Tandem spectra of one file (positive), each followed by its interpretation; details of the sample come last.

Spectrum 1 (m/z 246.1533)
strong (50-100%): 142.1594 [C9H20N+ (C3H4O2S lost)] 229.1263 [C12H21O2S+ (NH3 lost)] 246.1532 [precursor]
medium (15-50%): 67.0551 [C5H7+ (C7H17NO2S lost)] 69.0707 [C5H9+ (C7H15NO2S lost)] 81.0708 [C6H9+ (C6H15NO2S lost)] 87.0270 [C4H7S+ (C8H17NO2 lost)] 200.1474 [C11H22NS+ (CH2O2 lost)]
weak (0-15%): 83.0863 [C6H11+ (C6H13NO2S lost)] 101.0427 [C5H9S+ (C7H15NO2 lost)]
Interpretation: Likely 2-octyl-1,3-thiazolidine-4-carboxylic acid, CCCCCCCCC1NC(C(=O)O)CS1 (C12H23NO2S, [M+H]+). Class: Carboxylic acids and derivatives. Estimated probability 0.70. Eluted at 475 s.
Structure candidates for C12H23NO2S [M+H]+, most likely first: 2-octyl-1,3-thiazolidine-4-carboxylic acid, CCCCCCCCC1NC(C(=O)O)CS1 (0.70); something else (0.30)

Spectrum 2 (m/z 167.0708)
strong (50-100%): 167.0707 [precursor]
medium (15-50%): 149.0601 [C9H9O2+ (H2O lost)]
weak (0-15%): 84.9605 120.0814 121.0654 [C8H9O+ (CH2O2 lost)] 121.0847 125.0602 [C7H9O2+ (C2H2O lost)]
Interpretation: [M+H]+ of C9H10O3; best candidate, uncertain: Paeonol, COc1ccc(C(C)=O)c(O)c1. Class: Organooxygen compounds. Estimated probability 0.68. Eluted at 467 s.
Structure candidates for C9H10O3 [M+H]+, most likely first: Paeonol, COc1ccc(C(C)=O)c(O)c1 (0.68); 2'-Hydroxy-5'-methoxyacetophenone, COc1ccc(O)c(C(C)=O)c1 (0.05); COc1cccc(O)c1C(C)=O (0.05); something else (0.22)

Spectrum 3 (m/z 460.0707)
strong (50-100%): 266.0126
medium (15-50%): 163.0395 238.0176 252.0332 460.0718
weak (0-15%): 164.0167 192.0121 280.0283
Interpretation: Candidate ion formulas, none certain: C15H19NNaO14+ (79% of fragment height); C21H18NO9S+ (79% of fragment height). The first would be C15H19NO14 as [M+Na]+. If C15H19NNaO14+: main product ions: 280.0283 C6H11NNaO10+, 266.0126 C5H9NNaO10+, 252.0332 C5H11NNaO9+, 238.0176 C4H9NNaO9+, 192.0121 C3H7NNaO7+, 164.0167 C2H7NNaO6+, 163.0395 C9H7O3+. Eluted at 472 s.

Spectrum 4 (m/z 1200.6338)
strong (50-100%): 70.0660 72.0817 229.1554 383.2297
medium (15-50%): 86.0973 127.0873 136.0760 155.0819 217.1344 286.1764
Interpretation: Fragments with one fitting formula: 155.0819 C7H11N2O2+, 136.0760 C8H10NO+, 127.0873 C6H11N2O+, 86.0973 C5H12N+. Eluted at 475 s.

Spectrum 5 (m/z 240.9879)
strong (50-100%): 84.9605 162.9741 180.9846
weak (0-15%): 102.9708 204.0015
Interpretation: Reads as inorganic or metal-containing ion. Estimated probability 0.80. Eluted at 486 s.

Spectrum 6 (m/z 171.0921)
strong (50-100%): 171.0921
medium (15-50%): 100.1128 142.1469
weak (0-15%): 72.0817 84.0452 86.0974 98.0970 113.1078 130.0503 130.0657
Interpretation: Best ion formula, uncertain: C11H11N2+. This spectrum alone may not be enough to confirm it. Eluted at 466 s.

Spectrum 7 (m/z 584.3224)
strong (50-100%): 70.0660 [C4H8N+] 183.1497 [C10H19N2O+] 211.1445 [C11H19N2O2+] 231.1248 [C12H15N4O+] 259.1191
medium (15-50%): 116.0713 [C5H10NO2+] 164.0455 [C7H6N3O2+] 326.2097
weak (0-15%): 231.1466 [C9H19N4O3+] 356.1729 [C18H22N5O3+]
Interpretation: Best ion formula, uncertain: C29H42N7O6+. Estimated probability 0.67. Eluted at 468 s.

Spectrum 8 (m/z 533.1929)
strong (50-100%): 107.0498 [C7H7O+] 188.0710 [C11H10NO2+]
medium (15-50%): 130.0659 [C9H8N+] 132.0811 [C9H10N+] 146.0604 [C9H8NO+] 158.0965 [C11H12N+] 223.0606 [C11H11O5+] 231.1133 [C13H15N2O2+] 331.0821 [C17H15O7+]
weak (0-15%): 214.0868 [C13H12NO2+]
Interpretation: C29H29N2O8+; most likely C29H28N2O8 as [M+H]+. No structure assigned. Estimated probability 0.82. Eluted at 480 s.

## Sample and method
Sample origin: Bacteroides thetaiotaomicron
Acquired on: Q Exactive
Method: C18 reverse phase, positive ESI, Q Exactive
Extract: methanol-water 1:1
Strain: VPI-5482
Time: 6 h
Treatment: chemical mixture added
Project: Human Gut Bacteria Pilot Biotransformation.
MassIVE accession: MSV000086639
